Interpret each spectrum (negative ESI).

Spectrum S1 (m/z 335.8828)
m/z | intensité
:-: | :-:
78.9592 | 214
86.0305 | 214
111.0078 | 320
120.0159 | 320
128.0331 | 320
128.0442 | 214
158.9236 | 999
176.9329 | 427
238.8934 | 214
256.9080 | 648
Reads as inorganic or metal-containing ion. Estimated probability 0.80. RT 503 s.

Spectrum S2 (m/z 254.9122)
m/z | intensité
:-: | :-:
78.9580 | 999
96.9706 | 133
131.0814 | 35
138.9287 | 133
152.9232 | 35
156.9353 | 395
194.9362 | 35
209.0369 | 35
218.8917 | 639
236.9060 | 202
Ion CH5O9P2S-, likely [M-H]- of CH6O9P2S; structure open. Estimated probability 0.84. RT 505 s.
Possible structures for CH6O9P2S [M-H]- (probability): diphosphonomethanesulfonic acid, O=P(O)(O)C(P(=O)(O)O)S(=O)(=O)O (0.28) | not listed (0.72)
Peak assignments: 218.8917 CHO7P2S- (loss of 2 H2O) | 156.9353 CH2O5PS- (loss of H3PO4) | 96.9706 H2O4P- (loss of CH3O5PS) | 78.9580 O3P- (loss of CH5O6PS)

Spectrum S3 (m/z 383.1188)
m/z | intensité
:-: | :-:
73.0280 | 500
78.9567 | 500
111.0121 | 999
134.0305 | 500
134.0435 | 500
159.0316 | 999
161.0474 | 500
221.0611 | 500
Composition C14H23O12-; not identified further. This scan alone may not settle the call. Much of the strong signal is not assigned to this ion. RT 507 s.

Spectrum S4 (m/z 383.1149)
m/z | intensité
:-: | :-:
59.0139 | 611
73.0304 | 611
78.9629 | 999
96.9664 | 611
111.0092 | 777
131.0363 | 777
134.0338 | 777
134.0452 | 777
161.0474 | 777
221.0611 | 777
Best ion formula, uncertain: C14H19N6O5S-. The call may need more than this one scan. Estimated probability 0.74. RT 508 s.
Peak assignments: 221.0611 C8H9N6S- (loss of C6H10O5) | 161.0474 C7H5N4O- | 134.0452 C4H8NO4- | 111.0092 C5H3O3- | 73.0304 C3H5O2- | 59.0139 C2H3O2-

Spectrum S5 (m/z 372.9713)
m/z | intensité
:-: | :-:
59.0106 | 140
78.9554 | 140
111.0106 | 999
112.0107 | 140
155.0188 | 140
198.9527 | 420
Tentative formulas, best first: C13H10ClN2O5S2-, score 0.11. The spectrum may be mixed. RT 509 s.

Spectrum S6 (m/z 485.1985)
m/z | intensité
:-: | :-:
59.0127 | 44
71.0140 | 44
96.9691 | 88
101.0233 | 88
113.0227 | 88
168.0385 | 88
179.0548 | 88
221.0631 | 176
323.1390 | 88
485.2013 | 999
Low-mass fragments fit 71.0140 C3H3O2-, 59.0127 C2H3O2-. RT 509 s.

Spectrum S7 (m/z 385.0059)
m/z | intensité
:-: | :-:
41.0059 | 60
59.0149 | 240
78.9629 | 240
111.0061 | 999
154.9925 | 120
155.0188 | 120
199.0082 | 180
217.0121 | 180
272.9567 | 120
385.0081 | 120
Low-mass fragments fit 59.0149 C2H3O2-. RT 510 s.

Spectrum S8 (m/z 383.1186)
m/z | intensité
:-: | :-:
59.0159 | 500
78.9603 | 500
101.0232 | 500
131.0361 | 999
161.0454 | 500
Ion C14H23O12-, likely [M-H]- of C14H24O12; structure open. Estimated probability 0.73. RT 512 s.
Possible structures for C14H24O12 [M-H]- (probability): CC(=O)OCC1OC(OC2OC(CO)C(O)C(O)C2O)C(O)C(O)C1O (0.30) | 1-O-acetylmaltose, CC(=O)OC1OC(CO)C(OC2OC(CO)C(O)C(O)C2O)C(O)C1O (0.16) | CC(=O)OCC1OC(OC2C(CO)OC(O)C(O)C2O)C(O)C(O)C1O (0.10) | CC(=O)OCC1OC(OCC2OC(O)C(O)C(O)C2O)C(O)C(O)C1O (0.06) | CC(=O)OC1C(CO)OC(OC2C(O)OC(CO)C(O)C2O)C(O)C1O (0.03) | not listed (0.35)
Peak assignments: 161.0454 C6H9O5- | 131.0361 C5H7O4- | 101.0232 C4H5O3-

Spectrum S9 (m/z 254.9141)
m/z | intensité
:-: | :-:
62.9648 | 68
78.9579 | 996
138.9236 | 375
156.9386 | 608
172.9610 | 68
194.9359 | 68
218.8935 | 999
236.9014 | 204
Ion CH5O9P2S-, likely [M-H]- of CH6O9P2S; structure open. Estimated probability 0.84. RT 513 s.
Possible structures for CH6O9P2S [M-H]- (probability): diphosphonomethanesulfonic acid, O=P(O)(O)C(P(=O)(O)O)S(=O)(=O)O (0.28) | not listed (0.72)
Peak assignments: 236.9014 CH3O8P2S- (loss of H2O) | 218.8935 CHO7P2S- (loss of 2 H2O) | 78.9579 O3P- (loss of CH5O6PS)

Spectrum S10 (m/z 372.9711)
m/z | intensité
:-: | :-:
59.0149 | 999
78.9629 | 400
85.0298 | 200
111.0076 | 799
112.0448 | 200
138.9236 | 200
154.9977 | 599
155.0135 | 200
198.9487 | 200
Low-mass fragments fit 85.0298 C4H5O2-, 59.0149 C2H3O2-. RT 513 s.

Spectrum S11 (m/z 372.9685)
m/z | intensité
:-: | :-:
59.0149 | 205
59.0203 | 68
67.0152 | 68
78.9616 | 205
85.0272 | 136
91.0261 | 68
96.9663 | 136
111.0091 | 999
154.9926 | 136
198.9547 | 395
Low-mass fragments fit 111.0091 C5H3O3-, 59.0149 C2H3O2-. RT 515 s.

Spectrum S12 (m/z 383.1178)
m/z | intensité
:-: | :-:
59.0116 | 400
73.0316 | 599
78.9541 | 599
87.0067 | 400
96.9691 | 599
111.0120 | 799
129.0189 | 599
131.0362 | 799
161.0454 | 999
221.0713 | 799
Composition C14H23O12-; not identified further. This scan alone may not settle the call. Much of the strong signal is not assigned to this ion. RT 516 s.

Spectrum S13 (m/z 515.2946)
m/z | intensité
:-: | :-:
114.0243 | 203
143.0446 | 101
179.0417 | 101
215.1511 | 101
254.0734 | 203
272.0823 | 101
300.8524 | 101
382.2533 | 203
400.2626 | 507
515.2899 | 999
Composition C21H39N8O7-; not identified further. This scan alone may not settle the call. RT 517 s.

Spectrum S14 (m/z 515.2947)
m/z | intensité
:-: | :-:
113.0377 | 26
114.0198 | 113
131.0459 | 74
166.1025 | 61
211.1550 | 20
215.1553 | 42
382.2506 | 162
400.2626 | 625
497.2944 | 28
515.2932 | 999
Ion C21H39N8O7-, likely [M-H]- of C21H40N8O7; structure open. RT 527 s.

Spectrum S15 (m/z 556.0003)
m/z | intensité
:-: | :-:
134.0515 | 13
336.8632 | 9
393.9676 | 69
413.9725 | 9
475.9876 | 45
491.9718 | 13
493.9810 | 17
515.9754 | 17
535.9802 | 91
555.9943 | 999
Reads as inorganic or metal-containing ion. Estimated probability 0.65. RT 575 s.

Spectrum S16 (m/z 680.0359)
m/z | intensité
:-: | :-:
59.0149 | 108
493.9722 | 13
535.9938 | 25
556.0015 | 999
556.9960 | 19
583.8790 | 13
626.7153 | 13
Low-mass fragments fit 59.0149 C2H3O2-. Tentative formulas, best first: C19H23NO24P-, score 0.24. RT 576 s.

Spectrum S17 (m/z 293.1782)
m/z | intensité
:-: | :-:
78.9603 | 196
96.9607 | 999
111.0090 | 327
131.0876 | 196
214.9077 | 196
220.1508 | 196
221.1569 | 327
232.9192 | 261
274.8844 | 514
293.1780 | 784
[M-H]- of C14H30O4S; a weak lead is Myristyl sulfate, CCCCCCCCCCCCCCOS(=O)(=O)O or something close to it. The spectrum may be mixed. RT 579 s.

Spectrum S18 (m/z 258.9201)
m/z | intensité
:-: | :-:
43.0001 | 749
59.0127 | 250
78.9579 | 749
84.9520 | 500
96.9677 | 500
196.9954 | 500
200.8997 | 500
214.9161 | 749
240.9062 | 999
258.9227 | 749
Reads as inorganic or metal-containing ion. Estimated probability 0.65. RT 581 s.

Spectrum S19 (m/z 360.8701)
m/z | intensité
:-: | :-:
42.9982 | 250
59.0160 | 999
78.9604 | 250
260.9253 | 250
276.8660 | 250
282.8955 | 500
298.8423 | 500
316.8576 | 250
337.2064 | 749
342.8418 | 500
Reads as inorganic or metal-containing ion. Estimated probability 0.65. RT 582 s.

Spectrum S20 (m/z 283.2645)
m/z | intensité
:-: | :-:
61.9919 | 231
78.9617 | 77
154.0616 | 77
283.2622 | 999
Composition C18H35O2-; not identified further. RT 583 s.

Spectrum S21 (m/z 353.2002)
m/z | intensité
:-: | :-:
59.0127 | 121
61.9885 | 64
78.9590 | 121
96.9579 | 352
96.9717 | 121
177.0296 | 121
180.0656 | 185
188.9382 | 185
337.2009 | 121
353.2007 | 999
Composition C16H33O6S-; not identified further. This ion alone may not settle the call. The spectrum may be mixed. RT 585 s.

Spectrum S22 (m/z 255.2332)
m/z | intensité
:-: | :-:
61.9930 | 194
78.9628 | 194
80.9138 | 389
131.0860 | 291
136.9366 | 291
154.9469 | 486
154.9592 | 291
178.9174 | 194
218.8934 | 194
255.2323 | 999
Best ion formula, uncertain: C16H31O2-. Much of the strong signal is not assigned to this ion. RT 588 s.

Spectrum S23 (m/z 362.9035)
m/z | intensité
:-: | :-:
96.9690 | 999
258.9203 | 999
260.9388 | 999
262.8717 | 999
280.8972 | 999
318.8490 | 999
Reads as inorganic or metal-containing ion. Estimated probability 0.65. The spectrum may be mixed. RT 589 s.

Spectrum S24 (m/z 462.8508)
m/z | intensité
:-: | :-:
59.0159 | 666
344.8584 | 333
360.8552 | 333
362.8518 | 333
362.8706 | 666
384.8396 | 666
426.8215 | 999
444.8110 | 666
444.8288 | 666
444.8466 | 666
Reads as inorganic or metal-containing ion. Estimated probability 0.65. The spectrum may be mixed. RT 589 s.

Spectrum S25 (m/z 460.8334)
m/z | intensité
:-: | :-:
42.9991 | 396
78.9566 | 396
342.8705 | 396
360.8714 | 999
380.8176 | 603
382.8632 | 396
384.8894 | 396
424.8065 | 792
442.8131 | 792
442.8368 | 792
Reads as inorganic or metal-containing ion. Estimated probability 0.65. The spectrum may be mixed. RT 590 s.

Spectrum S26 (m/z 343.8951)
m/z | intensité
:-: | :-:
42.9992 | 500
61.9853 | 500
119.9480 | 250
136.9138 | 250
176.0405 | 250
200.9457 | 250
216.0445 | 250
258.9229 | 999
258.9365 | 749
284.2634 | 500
Reads as inorganic or metal-containing ion. Estimated probability 0.65. RT 593 s.

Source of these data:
Organism or sample type: Homo sapiens
MS platform: ABI Sciex 6600 TripleTOF
Material: Cultured cells
Genotype: wild type
Strain: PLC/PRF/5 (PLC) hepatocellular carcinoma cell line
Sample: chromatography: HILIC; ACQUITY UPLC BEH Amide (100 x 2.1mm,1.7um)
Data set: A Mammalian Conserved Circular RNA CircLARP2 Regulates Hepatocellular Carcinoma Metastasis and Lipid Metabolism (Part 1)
